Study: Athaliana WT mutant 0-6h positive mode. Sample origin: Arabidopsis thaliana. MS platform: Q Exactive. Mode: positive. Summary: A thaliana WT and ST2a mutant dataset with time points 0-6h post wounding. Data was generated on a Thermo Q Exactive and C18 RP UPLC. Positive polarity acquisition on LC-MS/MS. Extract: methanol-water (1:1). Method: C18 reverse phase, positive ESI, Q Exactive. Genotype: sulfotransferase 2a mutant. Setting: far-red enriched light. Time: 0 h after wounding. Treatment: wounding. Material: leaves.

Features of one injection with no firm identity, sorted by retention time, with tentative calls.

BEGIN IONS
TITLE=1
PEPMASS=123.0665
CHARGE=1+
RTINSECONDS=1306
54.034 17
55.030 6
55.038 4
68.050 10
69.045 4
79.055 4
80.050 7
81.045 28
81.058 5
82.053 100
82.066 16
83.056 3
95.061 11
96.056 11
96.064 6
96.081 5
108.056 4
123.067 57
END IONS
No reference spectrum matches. Candidate ion formulas, none certain: C5H7N4+ (73% of fragment height). If right, neutral C5H6N4, [M+H]+. If C5H7N4+: peaks explained: 96.056 C4H6N3+, 81.045 C4H5N2+, 69.045 C3H5N2+, 68.050 C4H6N+, 55.030 C2H3N2+, 54.034 C3H4N+. Neutral losses: HCN to 96.056.

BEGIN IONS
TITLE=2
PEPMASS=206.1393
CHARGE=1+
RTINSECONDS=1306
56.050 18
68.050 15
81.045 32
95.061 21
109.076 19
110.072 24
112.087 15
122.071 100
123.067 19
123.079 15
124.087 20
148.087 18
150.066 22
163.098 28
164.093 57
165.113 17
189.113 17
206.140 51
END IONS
Best ion formula, uncertain: C10H16N5+.
Peak assignments: m/z 206.140 precursor; m/z 189.113 C10H13N4+ (loss of NH3); m/z 165.113 C8H13N4+ (loss of C2H3N); m/z 164.093 C7H10N5+ (loss of C3H6); m/z 163.098 C8H11N4+ (loss of C2H5N); m/z 148.087 C8H10N3+ (loss of C2H6N2); m/z 124.087 C6H10N3+ (loss of C4H6N2); m/z 123.079 C6H9N3+•; m/z 123.067 C5H7N4+ (loss of C5H9N); m/z 122.071 C6H8N3+ (loss of C4H8N2); m/z 112.087 C5H10N3+ (loss of C5H6N2); m/z 110.072 C5H8N3+ (loss of C5H8N2); m/z 109.076 C6H9N2+ (loss of C4H7N3); m/z 95.061 C5H7N2+ (loss of C5H9N3); m/z 81.045 C4H5N2+ (loss of C6H11N3); m/z 68.050 C4H6N+ (loss of C6H10N4); m/z 56.050 C3H6N+ (loss of C7H10N4)

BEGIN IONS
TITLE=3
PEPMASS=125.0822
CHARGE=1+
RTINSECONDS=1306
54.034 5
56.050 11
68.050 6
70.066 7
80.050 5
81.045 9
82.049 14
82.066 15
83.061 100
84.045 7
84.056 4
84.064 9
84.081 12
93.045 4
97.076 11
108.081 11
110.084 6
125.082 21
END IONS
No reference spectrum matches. Candidate ion formulas, none certain: C5H9N4+ (64% of fragment height). If right, neutral C5H8N4, [M+H]+. If C5H9N4+: fragments: 84.056 C3H6N3+, 83.061 C4H7N2+, 81.045 C4H5N2+, 70.066 C4H8N+, 68.050 C4H6N+, 56.050 C3H6N+, 54.034 C3H4N+.

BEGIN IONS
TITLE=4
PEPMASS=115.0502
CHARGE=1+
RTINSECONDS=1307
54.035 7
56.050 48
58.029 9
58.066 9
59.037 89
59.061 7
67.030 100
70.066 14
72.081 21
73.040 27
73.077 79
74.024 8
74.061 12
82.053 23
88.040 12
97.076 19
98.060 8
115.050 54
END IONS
Best ion formula, uncertain: C4H7N2O2+.
Peak assignments: m/z 115.050 precursor; m/z 88.040 C3H6NO2+ (loss of HCN); m/z 74.024 C2H4NO2+ (loss of C2H3N); m/z 73.040 C2H5N2O+ (loss of C2H2O); m/z 67.030 C3H3N2+ (loss of CH4O2); m/z 59.061 C2H7N2+ (loss of C2O2); m/z 58.029 C2H4NO+ (loss of C2H3NO); m/z 56.050 C3H6N+ (loss of CHNO2); m/z 54.035 C3H4N+ (loss of CH3NO2)

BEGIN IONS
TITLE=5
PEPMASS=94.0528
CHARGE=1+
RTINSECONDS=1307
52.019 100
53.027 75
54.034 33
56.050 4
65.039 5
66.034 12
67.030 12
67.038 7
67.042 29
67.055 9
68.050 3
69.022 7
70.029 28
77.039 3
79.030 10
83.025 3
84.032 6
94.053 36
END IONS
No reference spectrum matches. Formula: undetermined. Neutral losses: HCN to 67.042. Low-mass fragments fit 79.030 C4H3N2+, 67.030 C3H3N2+, 66.034 C4H4N+, 65.039 C5H5+, 54.034 C3H4N+, 52.019 C3H2N+.

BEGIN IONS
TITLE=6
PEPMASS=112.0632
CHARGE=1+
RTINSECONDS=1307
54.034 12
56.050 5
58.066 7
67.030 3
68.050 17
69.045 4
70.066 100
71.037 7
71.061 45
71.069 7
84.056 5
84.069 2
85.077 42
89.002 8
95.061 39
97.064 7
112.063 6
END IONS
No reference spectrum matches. Formula: undetermined. Low-mass fragments fit 95.061 C5H7N2+, 71.061 C3H7N2+, 70.066 C4H8N+, 68.050 C4H6N+, 58.066 C3H8N+, 56.050 C3H6N+, 54.034 C3H4N+. Often a marker: 70.066 (proline immonium); isomers are possible.

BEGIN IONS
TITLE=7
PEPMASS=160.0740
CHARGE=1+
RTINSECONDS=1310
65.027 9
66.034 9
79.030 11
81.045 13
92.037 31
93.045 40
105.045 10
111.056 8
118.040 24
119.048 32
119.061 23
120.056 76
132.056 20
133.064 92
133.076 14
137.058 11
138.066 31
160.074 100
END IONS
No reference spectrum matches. Formula: undetermined. Neutral losses: HCN to 133.064. Low-mass fragments fit 132.056 C7H6N3+, 120.056 C6H6N3+, 119.061 C7H7N2+, 118.040 C6H4N3+, 105.045 C6H5N2+, 93.045 C5H5N2+, 81.045 C4H5N2+, 66.034 C4H4N+.

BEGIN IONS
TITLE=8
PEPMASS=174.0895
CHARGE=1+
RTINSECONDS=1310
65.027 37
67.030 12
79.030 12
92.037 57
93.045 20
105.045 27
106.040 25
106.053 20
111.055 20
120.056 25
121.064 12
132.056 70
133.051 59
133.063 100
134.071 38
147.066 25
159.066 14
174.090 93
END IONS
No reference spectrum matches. Formula: undetermined. Low-mass fragments fit 134.071 C7H8N3+, 132.056 C7H6N3+, 120.056 C6H6N3+, 111.055 C5H7N2O+, 106.040 C5H4N3+, 105.045 C6H5N2+, 67.030 C3H3N2+.

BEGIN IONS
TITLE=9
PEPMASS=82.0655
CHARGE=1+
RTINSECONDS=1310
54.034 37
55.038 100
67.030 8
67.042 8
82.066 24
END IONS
Likely formula C5H7N ([M+H]+, ion C5H8N+).

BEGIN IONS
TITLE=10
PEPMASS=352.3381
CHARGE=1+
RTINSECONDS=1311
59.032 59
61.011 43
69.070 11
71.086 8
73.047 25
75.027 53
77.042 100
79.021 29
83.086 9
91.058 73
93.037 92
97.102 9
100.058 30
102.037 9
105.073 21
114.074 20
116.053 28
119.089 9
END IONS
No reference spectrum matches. Formula: undetermined. Low-mass fragments fit 97.102 C7H13+, 83.086 C6H11+, 71.086 C5H11+, 69.070 C5H9+.

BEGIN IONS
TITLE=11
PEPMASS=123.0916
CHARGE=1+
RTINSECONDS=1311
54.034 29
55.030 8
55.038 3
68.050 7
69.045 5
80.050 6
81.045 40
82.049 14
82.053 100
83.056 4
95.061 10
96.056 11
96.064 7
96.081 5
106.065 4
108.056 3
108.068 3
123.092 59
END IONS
Likely formula C7H10N2 ([M+H]+, ion C7H11N2+).
Peak assignments: m/z 123.092 precursor; m/z 96.081 C6H10N+ (loss of HCN); m/z 95.061 C5H7N2+ (loss of C2H4); m/z 81.045 C4H5N2+ (loss of C3H6); m/z 80.050 C5H6N+ (loss of C2H5N); m/z 69.045 C3H5N2+ (loss of C4H6); m/z 68.050 C4H6N+ (loss of C3H5N); m/z 55.030 C2H3N2+ (loss of C5H8); m/z 54.034 C3H4N+ (loss of C4H7N)

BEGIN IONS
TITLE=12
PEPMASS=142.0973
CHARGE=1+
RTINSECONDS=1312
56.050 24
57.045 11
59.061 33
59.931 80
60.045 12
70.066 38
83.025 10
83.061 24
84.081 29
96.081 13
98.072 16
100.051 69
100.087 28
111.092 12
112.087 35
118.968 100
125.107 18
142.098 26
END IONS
Composition C6H12N3O+; not identified further.
Peak assignments: m/z 142.098 precursor; m/z 112.087 C5H10N3+ (loss of CH2O); m/z 100.087 C4H10N3+ (loss of C2H2O); m/z 100.051 C3H6N3O+ (loss of C3H6); m/z 98.072 C4H8N3+ (loss of C2H4O); m/z 84.081 C5H10N+ (loss of CH2N2O); m/z 83.061 C4H7N2+ (loss of C2H5NO); m/z 83.025 C3H3N2O+ (loss of C3H9N); m/z 70.066 C4H8N+ (loss of C2H4N2O); m/z 60.045 C2H6NO+ (loss of C4H6N2); m/z 59.061 C2H7N2+ (loss of C4H5NO); m/z 57.045 C2H5N2+ (loss of C4H7NO); m/z 56.050 C3H6N+ (loss of C3H6N2O)

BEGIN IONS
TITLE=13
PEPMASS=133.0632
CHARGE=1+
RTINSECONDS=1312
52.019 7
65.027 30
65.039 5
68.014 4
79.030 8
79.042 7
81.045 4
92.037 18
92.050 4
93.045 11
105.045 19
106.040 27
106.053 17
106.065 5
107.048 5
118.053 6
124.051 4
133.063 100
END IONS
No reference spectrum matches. Formula: undetermined. Neutral losses: HCN to 106.053. Low-mass fragments fit 106.040 C5H4N3+, 105.045 C6H5N2+, 93.045 C5H5N2+, 92.050 C6H6N+, 81.045 C4H5N2+, 79.030 C4H3N2+, 65.039 C5H5+.

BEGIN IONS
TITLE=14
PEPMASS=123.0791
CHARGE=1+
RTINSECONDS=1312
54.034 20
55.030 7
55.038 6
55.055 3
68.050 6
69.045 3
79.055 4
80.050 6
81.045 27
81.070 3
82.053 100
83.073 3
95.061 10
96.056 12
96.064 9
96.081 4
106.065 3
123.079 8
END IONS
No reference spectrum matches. Formula: undetermined. Low-mass fragments fit 96.056 C4H6N3+, 95.061 C5H7N2+, 81.045 C4H5N2+, 80.050 C5H6N+, 68.050 C4H6N+, 55.030 C2H3N2+, 54.034 C3H4N+.

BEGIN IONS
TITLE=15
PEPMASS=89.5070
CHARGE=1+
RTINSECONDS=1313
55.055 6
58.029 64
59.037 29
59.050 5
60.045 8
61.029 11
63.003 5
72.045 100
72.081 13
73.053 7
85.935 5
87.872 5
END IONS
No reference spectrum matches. Formula: undetermined.

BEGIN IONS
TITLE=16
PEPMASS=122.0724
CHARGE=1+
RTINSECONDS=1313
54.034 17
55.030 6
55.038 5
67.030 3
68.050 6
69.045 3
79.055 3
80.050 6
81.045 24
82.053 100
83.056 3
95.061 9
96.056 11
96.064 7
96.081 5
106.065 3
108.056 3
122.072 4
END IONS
Likely formula C6H7N3 ([M+H]+, ion C6H8N3+).
Peak assignments: m/z 122.072 precursor; m/z 96.056 C4H6N3+ (loss of C2H2); m/z 95.061 C5H7N2+ (loss of HCN); m/z 81.045 C4H5N2+ (loss of C2H3N); m/z 80.050 C5H6N+ (loss of CH2N2); m/z 68.050 C4H6N+ (loss of C2H2N2); m/z 55.030 C2H3N2+ (loss of C4H5N); m/z 54.034 C3H4N+ (loss of C3H4N2)

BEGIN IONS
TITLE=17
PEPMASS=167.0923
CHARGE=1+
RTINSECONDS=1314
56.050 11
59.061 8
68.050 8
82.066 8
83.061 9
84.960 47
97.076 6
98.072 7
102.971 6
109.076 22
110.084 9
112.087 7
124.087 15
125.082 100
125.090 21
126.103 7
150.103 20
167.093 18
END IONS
Likely formula C7H10N4O ([M+H]+, ion C7H11N4O+).
Peak assignments: m/z 167.093 precursor; m/z 125.082 C5H9N4+ (loss of C2H2O); m/z 124.087 C6H10N3+ (loss of HNCO); m/z 112.087 C5H10N3+ (loss of C2HNO); m/z 109.076 C6H9N2+ (loss of CH2N2O); m/z 98.072 C4H8N3+ (loss of C3H3NO); m/z 97.076 C5H9N2+ (loss of C2H2N2O); m/z 83.061 C4H7N2+ (loss of C3H4N2O); m/z 82.066 C5H8N+ (loss of C2H3N3O); m/z 68.050 C4H6N+ (loss of C3H5N3O); m/z 59.061 C2H7N2+ (loss of C5H4N2O); m/z 56.050 C3H6N+ (loss of C4H5N3O)
Candidates for C7H10N4O [M+H]+, with the chance of each: CC(=O)Nc1nc(C)nc(C)n1 (in silico) (0.09); CC(=O)Nc1nnc(C)c(C)n1 (in silico) (0.05); N-(4-amino-2-methylpyrimidin-5-yl)acetamide, CC(=O)Nc1cnc(C)nc1N (0.04); not listed (0.82)

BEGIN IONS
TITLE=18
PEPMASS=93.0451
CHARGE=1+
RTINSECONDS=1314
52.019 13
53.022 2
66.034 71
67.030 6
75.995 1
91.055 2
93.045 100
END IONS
Likely formula C5H4N2 ([M+H]+, ion C5H5N2+).
Peak assignments: m/z 93.045 precursor; m/z 67.030 C3H3N2+ (loss of C2H2); m/z 66.034 C4H4N+ (loss of HCN); m/z 52.019 C3H2N+ (loss of C2H3N)

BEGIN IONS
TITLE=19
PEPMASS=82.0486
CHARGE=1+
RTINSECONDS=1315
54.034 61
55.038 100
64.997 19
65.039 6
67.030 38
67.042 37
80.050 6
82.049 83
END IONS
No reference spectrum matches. Formula: undetermined. Neutral losses: HCN to 55.038.

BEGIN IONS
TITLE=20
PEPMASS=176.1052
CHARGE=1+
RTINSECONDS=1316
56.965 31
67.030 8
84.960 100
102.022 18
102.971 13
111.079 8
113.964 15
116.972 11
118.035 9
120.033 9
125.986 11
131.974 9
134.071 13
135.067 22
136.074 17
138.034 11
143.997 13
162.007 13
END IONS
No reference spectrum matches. Formula: undetermined. Low-mass fragments fit 134.071 C7H8N3+.

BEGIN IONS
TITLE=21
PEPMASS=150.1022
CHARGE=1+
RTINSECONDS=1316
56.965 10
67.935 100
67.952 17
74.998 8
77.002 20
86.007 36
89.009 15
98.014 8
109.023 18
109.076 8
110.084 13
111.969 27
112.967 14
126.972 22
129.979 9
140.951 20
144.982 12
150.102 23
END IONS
Composition C8H12N3+; not identified further. A better scan would help confirm this. Some main peaks are unassigned, so the spectrum may be mixed.

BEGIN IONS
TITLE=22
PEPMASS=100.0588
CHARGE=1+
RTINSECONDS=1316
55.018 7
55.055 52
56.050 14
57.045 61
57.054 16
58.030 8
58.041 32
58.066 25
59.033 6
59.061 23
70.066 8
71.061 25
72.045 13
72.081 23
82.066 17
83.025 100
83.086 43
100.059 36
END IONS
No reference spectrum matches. Formula: undetermined. Neutral losses: HNCO to 57.054.

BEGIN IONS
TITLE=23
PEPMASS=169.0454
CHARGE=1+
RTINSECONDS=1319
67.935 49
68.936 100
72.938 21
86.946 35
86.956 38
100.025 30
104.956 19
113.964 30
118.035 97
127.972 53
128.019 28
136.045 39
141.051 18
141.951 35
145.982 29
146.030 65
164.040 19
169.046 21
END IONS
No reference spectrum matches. Formula: undetermined. Neutral losses: CO to 141.051.

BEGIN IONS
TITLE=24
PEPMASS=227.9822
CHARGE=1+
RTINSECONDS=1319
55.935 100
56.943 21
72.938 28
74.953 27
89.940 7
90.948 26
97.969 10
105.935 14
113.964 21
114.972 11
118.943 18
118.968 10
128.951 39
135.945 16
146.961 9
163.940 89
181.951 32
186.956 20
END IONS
Reads as inorganic or metal-containing ion.

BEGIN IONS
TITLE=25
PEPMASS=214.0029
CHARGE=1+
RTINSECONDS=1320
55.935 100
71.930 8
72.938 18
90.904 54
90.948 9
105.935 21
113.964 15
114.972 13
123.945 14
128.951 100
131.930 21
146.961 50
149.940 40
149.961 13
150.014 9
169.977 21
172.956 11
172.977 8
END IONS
Reads as inorganic or metal-containing ion.
